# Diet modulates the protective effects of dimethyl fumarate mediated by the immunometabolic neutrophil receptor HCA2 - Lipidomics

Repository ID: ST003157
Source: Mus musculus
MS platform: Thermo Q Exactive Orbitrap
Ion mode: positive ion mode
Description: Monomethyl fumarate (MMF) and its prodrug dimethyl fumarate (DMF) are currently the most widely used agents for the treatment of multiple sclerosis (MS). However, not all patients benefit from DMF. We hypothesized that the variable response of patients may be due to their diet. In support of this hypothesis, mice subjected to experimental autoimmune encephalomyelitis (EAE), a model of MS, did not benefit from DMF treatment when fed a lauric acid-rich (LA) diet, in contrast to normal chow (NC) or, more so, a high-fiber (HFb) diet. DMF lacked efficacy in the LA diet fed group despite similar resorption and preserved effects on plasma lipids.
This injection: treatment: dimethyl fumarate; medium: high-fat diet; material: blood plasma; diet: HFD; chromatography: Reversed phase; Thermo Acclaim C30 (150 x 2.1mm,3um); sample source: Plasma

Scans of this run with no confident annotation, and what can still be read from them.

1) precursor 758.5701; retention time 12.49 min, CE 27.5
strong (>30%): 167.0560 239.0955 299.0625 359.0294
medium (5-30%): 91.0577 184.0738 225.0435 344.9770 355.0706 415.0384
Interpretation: Reads as siloxane background ion. (p = 0.95) The spectrum may be mixed.

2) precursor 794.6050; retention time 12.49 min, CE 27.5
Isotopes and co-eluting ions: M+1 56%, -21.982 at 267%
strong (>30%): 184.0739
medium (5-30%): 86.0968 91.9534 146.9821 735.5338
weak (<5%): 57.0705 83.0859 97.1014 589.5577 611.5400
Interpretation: C46H85NO7P+; most likely C46H84NO7P as [M+H]+. No structure assigned. This scan alone may not settle the call. (p = 0.90).
Peaks:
86.0968 = C5H12N+
184.0739 = C5H15NO4P+
589.5577 = C39H73O3+
735.5338 = C43H76O7P+ (loss of C3H9N)

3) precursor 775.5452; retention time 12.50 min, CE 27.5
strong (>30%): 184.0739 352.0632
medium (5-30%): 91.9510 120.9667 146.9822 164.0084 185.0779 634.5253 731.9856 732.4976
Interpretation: No formula scored well. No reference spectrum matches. The spectrum may be mixed.
